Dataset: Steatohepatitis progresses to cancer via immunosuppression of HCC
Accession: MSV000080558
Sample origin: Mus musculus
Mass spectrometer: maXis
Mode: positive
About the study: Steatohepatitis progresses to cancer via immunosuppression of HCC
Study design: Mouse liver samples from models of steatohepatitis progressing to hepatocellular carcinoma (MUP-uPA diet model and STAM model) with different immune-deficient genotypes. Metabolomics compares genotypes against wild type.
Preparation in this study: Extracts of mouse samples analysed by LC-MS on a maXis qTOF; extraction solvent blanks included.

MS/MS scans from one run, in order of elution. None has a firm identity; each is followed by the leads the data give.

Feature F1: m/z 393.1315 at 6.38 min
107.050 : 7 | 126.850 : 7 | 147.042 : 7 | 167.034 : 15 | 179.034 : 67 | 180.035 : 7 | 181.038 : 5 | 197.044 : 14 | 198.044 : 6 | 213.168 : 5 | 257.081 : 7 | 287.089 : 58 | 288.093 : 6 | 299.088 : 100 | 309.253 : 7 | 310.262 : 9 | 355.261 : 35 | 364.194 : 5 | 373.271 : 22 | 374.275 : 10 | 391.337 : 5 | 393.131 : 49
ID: [M+H]+ of C23H20O6; a weak lead is methylphelligrin A, COc1cc2c(c(O)c1Cc1ccccc1O)C(=O)CC(c1ccc(O)cc1)O2 or something close to it. Likely class: Diarylheptanoids.
Fragment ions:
  393.131 C23H21O6+ precursor
  299.088 C17H15O5+ (loss of C6H6O)
  287.089 C16H15O5+
  257.081 C15H13O4+
  197.044 C9H9O5+
  179.034 C9H7O4+
  167.034 C8H7O4+
  107.050 C7H7O+
Chance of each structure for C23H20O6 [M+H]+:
  COc1cc(O)c(Cc2ccccc2O)c(O)c1C(=O)C=Cc1ccc(O)cc1 (0.17)
  methylphelligrin A, COc1cc2c(c(O)c1Cc1ccccc1O)C(=O)CC(c1ccc(O)cc1)O2 (0.14)
  Methylphelligrin B, COc1cc(O)c2c(c1Cc1ccccc1O)OC(c1ccc(O)cc1)CC2=O (0.11)
  COc1cc(O)c(Cc2ccccc2O)c2c1C(=O)CC(c1ccc(O)cc1)O2 (in silico) (0.10)
  none of these (0.48)

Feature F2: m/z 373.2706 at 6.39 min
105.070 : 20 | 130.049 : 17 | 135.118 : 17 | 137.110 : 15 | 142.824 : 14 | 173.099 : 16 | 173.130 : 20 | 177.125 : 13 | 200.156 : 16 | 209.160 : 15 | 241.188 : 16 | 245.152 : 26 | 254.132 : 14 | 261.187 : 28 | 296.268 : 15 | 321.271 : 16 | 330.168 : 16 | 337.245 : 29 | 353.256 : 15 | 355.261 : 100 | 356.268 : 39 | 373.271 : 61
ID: Tentative composition C24H37O3+.

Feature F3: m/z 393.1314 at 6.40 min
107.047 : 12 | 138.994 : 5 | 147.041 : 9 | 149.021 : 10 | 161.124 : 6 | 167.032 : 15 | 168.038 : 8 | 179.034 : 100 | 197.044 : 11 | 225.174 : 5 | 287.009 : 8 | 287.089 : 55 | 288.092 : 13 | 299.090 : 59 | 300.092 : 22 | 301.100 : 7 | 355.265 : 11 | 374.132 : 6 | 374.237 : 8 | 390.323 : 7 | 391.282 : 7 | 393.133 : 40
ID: Ion C23H21O6+, likely [M+H]+ of C23H20O6; structure open. A better scan would help confirm this.
Fragment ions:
  393.133 C23H21O6+ precursor
  299.090 C17H15O5+ (loss of C6H6O)
  287.089 C16H15O5+
  197.044 C9H9O5+
  179.034 C9H7O4+
  107.047 C7H7O+
Chance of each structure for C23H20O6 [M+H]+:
  COc1cc(O)c(Cc2ccccc2O)c(O)c1C(=O)C=Cc1ccc(O)cc1 (0.31)
  COc1cc(O)c(Cc2cccc(O)c2O)c(O)c1C(=O)C=Cc1ccccc1 (0.06)
  Methylphelligrin B, COc1cc(O)c2c(c1Cc1ccccc1O)OC(c1ccc(O)cc1)CC2=O (0.03)
  COc1cc(O)c(Cc2c(O)cccc2O)c(O)c1C(=O)C=Cc1ccccc1 (0.03)
  none of these (0.57)

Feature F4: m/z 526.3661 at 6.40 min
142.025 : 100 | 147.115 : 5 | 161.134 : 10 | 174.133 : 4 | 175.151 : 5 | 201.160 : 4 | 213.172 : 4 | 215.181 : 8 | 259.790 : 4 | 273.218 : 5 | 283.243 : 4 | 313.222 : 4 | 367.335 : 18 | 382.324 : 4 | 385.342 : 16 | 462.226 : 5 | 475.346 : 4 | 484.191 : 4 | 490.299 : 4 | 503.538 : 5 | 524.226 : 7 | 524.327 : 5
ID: Tentative composition C29H53NO5P+. A better scan would help confirm this.
Fragment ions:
  385.342 C27H45O+
  367.335 C27H43+
  283.243 C21H31+
  273.218 C19H29O+
  147.115 C11H15+
  142.025 C2H9NO4P+
Chance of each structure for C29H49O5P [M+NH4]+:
  COP(=O)(O)C(=O)OC1CCC2(C)C(=CCC3C2CCC2(C)C(C(C)CCCC(C)C)CCC32)C1 (0.13)
  none of these (0.87)

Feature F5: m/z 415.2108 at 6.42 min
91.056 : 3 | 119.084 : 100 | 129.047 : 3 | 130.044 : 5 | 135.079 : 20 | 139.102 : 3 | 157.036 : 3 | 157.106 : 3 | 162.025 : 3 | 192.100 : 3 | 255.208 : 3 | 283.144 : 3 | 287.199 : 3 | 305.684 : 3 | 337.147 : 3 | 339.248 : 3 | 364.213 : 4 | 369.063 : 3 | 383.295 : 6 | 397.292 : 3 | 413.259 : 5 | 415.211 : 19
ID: [M+H]+ of C24H30O6; a weak lead is Dimethyldibenzylidene sorbitol, Cc1ccc(C2OC3COC(c4ccc(C)c(C)c4)OC3C(C(O)CO)O2)cc1C or something close to it.
Fragment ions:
  415.211 C24H31O6+ precursor
  135.079 C9H11O+
  119.084 C9H11+
Chance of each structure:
  Dimethyldibenzylidene sorbitol, Cc1ccc(C2OC3COC(c4ccc(C)c(C)c4)OC3C(C(O)CO)O2)cc1C as [M+H]+ (0.22)
  CCc1ccc(C2OC3COC(c4ccc(CC)cc4)OC3C(C(O)CO)O2)cc1 as [M+H]+ (0.16)
  Schizandrin, COc1cc2c(c(OC)c1OC)-c1c(cc(OC)c(OC)c1OC)CC(C)(O)C(C)C2 as [M+H-H2O]+ (0.05)
  Cc1cccc(C2OC3COC(c4cccc(C)c4C)OC3C(C(O)CO)O2)c1C as [M+H]+ (0.04)
  none of these (0.53)

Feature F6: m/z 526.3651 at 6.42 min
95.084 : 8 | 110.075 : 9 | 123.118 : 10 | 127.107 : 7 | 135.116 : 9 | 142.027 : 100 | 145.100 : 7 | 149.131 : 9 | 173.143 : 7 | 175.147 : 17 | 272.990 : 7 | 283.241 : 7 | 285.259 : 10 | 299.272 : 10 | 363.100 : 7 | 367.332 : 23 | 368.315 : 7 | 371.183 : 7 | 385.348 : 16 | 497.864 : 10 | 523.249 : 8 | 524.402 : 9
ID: Tentative composition C29H53NO5P+. A better scan would help confirm this.
Fragment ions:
  385.348 C27H45O+
  367.332 C27H43+
  299.272 C22H35+
  283.241 C21H31+
  175.147 C13H19+
  149.131 C11H17+
  145.100 C11H13+
  135.116 C10H15+
  95.084 C7H11+
Chance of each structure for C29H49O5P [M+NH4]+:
  COP(=O)(O)C(=O)OC1CCC2(C)C(=CCC3C2CCC2(C)C(C(C)CCCC(C)C)CCC32)C1 (0.13)
  none of these (0.87)

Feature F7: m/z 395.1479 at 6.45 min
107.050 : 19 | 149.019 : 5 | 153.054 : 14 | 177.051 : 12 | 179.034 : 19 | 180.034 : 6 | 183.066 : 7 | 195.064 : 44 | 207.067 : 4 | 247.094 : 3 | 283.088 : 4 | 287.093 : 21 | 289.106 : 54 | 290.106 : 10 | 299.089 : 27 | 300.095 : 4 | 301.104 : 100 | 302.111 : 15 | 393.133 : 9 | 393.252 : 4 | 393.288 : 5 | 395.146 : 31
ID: [M+H]+ of C23H22O6; a weak lead is COc1cc(O)c(Cc2ccccc2O)c(O)c1C(=O)CCc1ccc(O)cc1 or something close to it. Likely class: Diarylheptanoids.
Fragment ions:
  395.146 C23H23O6+ precursor
  301.104 C17H17O5+ (loss of C6H6O)
  299.089 C17H15O5+ (loss of C6H8O)
  289.106 C16H17O5+
  195.064 C10H11O4+
  179.034 C9H7O4+
  153.054 C8H9O3+
Chance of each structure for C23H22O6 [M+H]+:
  COc1cc(O)c(Cc2ccccc2O)c(O)c1C(=O)CCc1ccc(O)cc1 (0.40)
  COc1c(Cc2ccccc2O)c(O)cc(O)c1C(=O)CCc1ccc(O)cc1 (in silico) (0.03)
  none of these (0.57)

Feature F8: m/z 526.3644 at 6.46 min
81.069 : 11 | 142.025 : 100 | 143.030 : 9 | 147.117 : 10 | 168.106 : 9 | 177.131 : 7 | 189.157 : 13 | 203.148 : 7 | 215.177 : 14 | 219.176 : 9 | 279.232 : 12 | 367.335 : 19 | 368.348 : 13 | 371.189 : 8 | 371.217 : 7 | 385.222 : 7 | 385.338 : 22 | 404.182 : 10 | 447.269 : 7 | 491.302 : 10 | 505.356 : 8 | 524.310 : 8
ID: Tentative composition C29H53NO5P+. A better scan would help confirm this.
Fragment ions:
  368.348 C23H46NO2+
  367.335 C27H43+
  279.232 C18H31O2+
  215.177 C16H23+
  147.117 C11H15+
  142.025 C2H9NO4P+
  81.069 C6H9+
Chance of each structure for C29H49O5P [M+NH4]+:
  COP(=O)(O)C(=O)OC1CCC2(C)C(=CCC3C2CCC2(C)C(C(C)CCCC(C)C)CCC32)C1 (0.13)
  none of these (0.87)

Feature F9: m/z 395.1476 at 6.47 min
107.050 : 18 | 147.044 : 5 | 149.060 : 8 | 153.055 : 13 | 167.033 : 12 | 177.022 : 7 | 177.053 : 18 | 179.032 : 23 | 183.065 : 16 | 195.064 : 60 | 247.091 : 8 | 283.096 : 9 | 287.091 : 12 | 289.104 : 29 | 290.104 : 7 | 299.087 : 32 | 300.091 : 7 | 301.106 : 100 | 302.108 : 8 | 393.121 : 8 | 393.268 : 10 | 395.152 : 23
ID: [M+H]+ of C23H22O6; a weak lead is COc1cc(O)c(Cc2ccccc2O)c(O)c1C(=O)CCc1ccc(O)cc1 or something close to it. Likely class: Diarylheptanoids.
Fragment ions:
  395.152 C23H23O6+ precursor
  301.106 C17H17O5+ (loss of C6H6O)
  289.104 C16H17O5+
  287.091 C16H15O5+
  283.096 C17H15O4+
  195.064 C10H11O4+
  183.065 C9H11O4+
  179.032 C9H7O4+
  177.053 C10H9O3+
  167.033 C8H7O4+
  153.055 C8H9O3+
  149.060 C9H9O2+
  147.044 C9H7O2+
Chance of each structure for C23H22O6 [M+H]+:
  COc1cc(O)c(Cc2ccccc2O)c(O)c1C(=O)CCc1ccc(O)cc1 (0.40)
  COc1c(Cc2ccccc2O)c(O)cc(O)c1C(=O)CCc1ccc(O)cc1 (in silico) (0.03)
  none of these (0.57)

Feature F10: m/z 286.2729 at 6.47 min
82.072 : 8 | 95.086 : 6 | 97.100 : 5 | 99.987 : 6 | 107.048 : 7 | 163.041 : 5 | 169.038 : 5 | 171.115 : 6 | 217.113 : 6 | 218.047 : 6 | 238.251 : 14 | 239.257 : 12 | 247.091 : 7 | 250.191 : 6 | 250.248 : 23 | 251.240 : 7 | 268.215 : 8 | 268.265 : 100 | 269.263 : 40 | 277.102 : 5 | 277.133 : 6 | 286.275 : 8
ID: Ion C17H36NO2+, likely [M+H]+ of C17H35NO2; structure open. A better scan would help confirm this.
Fragment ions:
  286.275 C17H36NO2+ precursor
  268.265 C17H34NO+ (loss of H2O)
  238.251 C16H32N+ (loss of CH4O2)
  97.100 C7H13+
  95.086 C7H11+

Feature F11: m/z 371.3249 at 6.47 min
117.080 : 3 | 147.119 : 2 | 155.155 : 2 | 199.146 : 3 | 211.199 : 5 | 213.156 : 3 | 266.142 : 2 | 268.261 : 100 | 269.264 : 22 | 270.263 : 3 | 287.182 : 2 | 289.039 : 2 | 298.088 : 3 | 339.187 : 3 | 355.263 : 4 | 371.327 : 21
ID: Composition C21H43N2O3+; not identified further. A better scan would help confirm this.
Fragment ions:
  371.327 C21H43N2O3+ precursor
  268.261 C17H34NO+

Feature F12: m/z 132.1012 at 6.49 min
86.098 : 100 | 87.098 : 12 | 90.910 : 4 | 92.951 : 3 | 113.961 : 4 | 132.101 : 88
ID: Tentative composition C6H14NO2+. A better scan would help confirm this.

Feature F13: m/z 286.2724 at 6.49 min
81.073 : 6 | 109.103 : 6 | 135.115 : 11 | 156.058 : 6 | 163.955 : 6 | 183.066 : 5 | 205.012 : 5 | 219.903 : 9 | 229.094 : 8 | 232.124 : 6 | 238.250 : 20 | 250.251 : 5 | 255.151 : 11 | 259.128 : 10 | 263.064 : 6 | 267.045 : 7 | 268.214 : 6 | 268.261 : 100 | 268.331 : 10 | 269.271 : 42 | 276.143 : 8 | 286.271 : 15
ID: Ion C17H36NO2+, likely [M+H]+ of C17H35NO2; structure open.
Fragment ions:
  286.271 C17H36NO2+ precursor
  268.261 C17H34NO+ (loss of H2O)
  250.251 C17H32N+ (loss of 2 H2O)
  238.250 C16H32N+ (loss of CH4O2)
  135.115 C10H15+

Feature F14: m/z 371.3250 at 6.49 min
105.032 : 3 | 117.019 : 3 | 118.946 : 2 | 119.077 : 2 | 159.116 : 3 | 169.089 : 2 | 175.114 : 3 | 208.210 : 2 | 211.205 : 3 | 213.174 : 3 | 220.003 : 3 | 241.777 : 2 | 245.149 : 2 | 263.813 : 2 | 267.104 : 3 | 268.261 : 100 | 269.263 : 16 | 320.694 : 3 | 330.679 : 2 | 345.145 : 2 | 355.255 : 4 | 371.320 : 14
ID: Composition C21H43N2O3+; not identified further. A better scan would help confirm this.
Fragment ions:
  268.261 C17H34NO+

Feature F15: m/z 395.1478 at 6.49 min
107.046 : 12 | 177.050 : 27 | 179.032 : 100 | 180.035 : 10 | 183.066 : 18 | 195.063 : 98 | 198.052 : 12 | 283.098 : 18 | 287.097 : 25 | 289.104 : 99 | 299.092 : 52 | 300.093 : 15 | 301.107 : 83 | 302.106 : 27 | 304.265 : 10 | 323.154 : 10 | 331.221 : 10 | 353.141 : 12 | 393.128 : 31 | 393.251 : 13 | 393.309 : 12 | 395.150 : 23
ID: Ion C23H23O6+, likely [M+H]+ of C23H22O6; structure open. A better scan would help confirm this.
Fragment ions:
  395.150 C23H23O6+ precursor
  301.107 C17H17O5+ (loss of C6H6O)
  299.092 C17H15O5+ (loss of C6H8O)
  289.104 C16H17O5+
  195.063 C10H11O4+
  179.032 C9H7O4+
Chance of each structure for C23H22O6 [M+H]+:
  COc1cc(O)c(Cc2ccccc2O)c(O)c1C(=O)CCc1ccc(O)cc1 (0.16)
  none of these (0.84)

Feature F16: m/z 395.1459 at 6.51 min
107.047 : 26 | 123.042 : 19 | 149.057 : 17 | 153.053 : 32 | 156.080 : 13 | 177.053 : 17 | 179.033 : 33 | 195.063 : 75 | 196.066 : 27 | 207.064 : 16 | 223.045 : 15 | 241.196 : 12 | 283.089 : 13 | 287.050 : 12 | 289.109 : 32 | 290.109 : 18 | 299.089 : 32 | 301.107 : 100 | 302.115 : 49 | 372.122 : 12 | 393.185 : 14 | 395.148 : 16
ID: Ion C23H23O6+, likely [M+H]+ of C23H22O6; structure open. A better scan would help confirm this.
Fragment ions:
  395.148 C23H23O6+ precursor
  301.107 C17H17O5+ (loss of C6H6O)
  299.089 C17H15O5+ (loss of C6H8O)
  207.064 C11H11O4+
  195.063 C10H11O4+
  179.033 C9H7O4+
  177.053 C10H9O3+
  153.053 C8H9O3+
  123.042 C7H7O2+
  107.047 C7H7O+
Chance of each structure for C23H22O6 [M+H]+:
  COc1cc(O)c(Cc2ccccc2O)c(O)c1C(=O)CCc1ccc(O)cc1 (0.16)
  none of these (0.84)

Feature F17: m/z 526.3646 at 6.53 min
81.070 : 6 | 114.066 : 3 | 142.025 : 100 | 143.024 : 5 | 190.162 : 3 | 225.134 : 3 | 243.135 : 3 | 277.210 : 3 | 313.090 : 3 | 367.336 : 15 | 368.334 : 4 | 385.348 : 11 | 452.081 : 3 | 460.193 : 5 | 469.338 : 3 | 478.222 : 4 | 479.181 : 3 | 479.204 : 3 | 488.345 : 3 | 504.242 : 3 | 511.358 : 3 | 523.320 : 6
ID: Tentative composition C29H53NO5P+. A better scan would help confirm this.
Fragment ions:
  385.348 C27H45O+
  367.336 C27H43+
  142.025 C2H9NO4P+
  81.070 C6H9+
Chance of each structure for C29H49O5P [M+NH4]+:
  COP(=O)(O)C(=O)OC1CCC2(C)C(=CCC3C2CCC2(C)C(C(C)CCCC(C)C)CCC32)C1 (0.13)
  none of these (0.87)

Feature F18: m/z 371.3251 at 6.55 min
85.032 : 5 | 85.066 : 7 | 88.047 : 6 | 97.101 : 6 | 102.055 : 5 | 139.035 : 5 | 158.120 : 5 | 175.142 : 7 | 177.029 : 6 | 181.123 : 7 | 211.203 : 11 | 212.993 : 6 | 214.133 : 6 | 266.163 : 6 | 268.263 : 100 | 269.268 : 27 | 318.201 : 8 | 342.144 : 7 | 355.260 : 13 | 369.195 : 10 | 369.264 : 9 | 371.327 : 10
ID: Tentative composition C21H43N2O3+.
Fragment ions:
  371.327 C21H43N2O3+ precursor
  268.263 C17H34NO+
  211.203 C14H27O+
  175.142 C8H19N2O2+
  102.055 C4H8NO2+
  97.101 C7H13+

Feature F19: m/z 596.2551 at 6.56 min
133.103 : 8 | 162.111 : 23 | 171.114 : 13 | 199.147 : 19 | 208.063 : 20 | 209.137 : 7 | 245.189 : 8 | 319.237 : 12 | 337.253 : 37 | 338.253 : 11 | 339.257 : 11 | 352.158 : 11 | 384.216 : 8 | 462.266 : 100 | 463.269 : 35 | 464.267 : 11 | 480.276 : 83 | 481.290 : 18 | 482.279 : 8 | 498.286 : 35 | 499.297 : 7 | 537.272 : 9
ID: [M+H]+ of C26H45NO10S2; a weak lead is 3-Sulfocholyltaurine, CC(CCC(=O)NCCS(=O)(=O)O)C1CCC2C3C(O)CC4CC(OS(=O)(=O)O)CCC4(C)C3CC(O)C12C or something close to it. Likely class: Steroids and steroid derivatives.
Fragment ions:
  537.272 C25H45O10S+ (loss of CHNS)
  498.286 C26H44NO6S+ (loss of H2O4S)
  464.267 C22H42NO7S+
  338.253 C16H36NO6+
  245.189 C17H25O+
  209.137 C9H21O5+
  208.063 C7H14NO4S+
  199.147 C15H19+
  162.111 C7H16NO3+
  133.103 C7H17S+
Chance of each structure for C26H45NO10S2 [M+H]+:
  3-Sulfocholyltaurine, CC(CCC(=O)NCCS(=O)(=O)O)C1CCC2C3C(O)CC4CC(OS(=O)(=O)O)CCC4(C)C3CC(O)C12C (0.32)
  CC(CCC(=O)NCCS(=O)(=O)O)C1CCC2C3C(OS(=O)(=O)O)CC4CC(O)CCC4(C)C3CC(O)C12C (0.07)
  CC(CCC(=O)NCCS(=O)(=O)O)C1CCC2C3C(OS(=O)(=O)O)C(O)C4CC(O)CCC4(C)C3CCC12C (0.03)
  none of these (0.58)

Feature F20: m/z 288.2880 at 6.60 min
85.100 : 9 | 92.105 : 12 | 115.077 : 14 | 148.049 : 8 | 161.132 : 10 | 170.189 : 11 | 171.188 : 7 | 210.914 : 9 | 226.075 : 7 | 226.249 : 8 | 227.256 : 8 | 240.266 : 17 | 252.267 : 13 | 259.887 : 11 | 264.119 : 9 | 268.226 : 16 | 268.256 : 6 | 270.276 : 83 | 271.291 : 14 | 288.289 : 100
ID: Tentative composition C17H38NO2+.
Fragment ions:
  288.289 C17H38NO2+ precursor
  270.276 C17H36NO+ (loss of H2O)
  252.267 C17H34N+ (loss of 2 H2O)
  240.266 C16H34N+ (loss of CH4O2)
  170.189 C11H24N+
  85.100 C6H13+

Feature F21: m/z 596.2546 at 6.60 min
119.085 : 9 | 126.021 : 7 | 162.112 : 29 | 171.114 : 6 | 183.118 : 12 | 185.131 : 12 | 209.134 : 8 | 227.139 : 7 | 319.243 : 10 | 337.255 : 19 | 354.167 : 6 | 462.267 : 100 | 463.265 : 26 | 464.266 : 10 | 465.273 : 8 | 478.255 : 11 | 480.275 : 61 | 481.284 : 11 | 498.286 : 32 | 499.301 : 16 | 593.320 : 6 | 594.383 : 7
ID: [M+H]+ of C26H45NO10S2; a weak lead is 3-Sulfocholyltaurine, CC(CCC(=O)NCCS(=O)(=O)O)C1CCC2C3C(O)CC4CC(OS(=O)(=O)O)CCC4(C)C3CC(O)C12C or something close to it. Likely class: Steroids and steroid derivatives.
Fragment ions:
  498.286 C26H44NO6S+ (loss of H2O4S)
  481.284 C23H45O8S+
  209.134 C13H21S+
  185.131 C14H17+
  183.118 C11H19S+
  162.112 C7H16NO3+
  126.021 C2H8NO3S+
  119.085 C9H11+
Chance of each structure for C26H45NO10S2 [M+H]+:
  3-Sulfocholyltaurine, CC(CCC(=O)NCCS(=O)(=O)O)C1CCC2C3C(O)CC4CC(OS(=O)(=O)O)CCC4(C)C3CC(O)C12C (0.32)
  CC(CCC(=O)NCCS(=O)(=O)O)C1CCC2C3C(OS(=O)(=O)O)CC4CC(O)CCC4(C)C3CC(O)C12C (0.07)
  CC(CCC(=O)NCCS(=O)(=O)O)C1CCC2C3C(OS(=O)(=O)O)C(O)C4CC(O)CCC4(C)C3CCC12C (0.03)
  none of these (0.58)

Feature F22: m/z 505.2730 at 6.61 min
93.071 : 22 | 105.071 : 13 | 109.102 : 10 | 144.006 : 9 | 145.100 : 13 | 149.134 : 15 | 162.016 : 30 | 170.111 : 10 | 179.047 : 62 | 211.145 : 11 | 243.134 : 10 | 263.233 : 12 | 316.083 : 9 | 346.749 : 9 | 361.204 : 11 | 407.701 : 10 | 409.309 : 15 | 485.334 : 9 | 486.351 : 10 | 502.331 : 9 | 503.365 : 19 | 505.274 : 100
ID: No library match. No formula scored well. Small ions: 145.100 C11H13+, 109.102 C8H13+, 105.071 C8H9+.
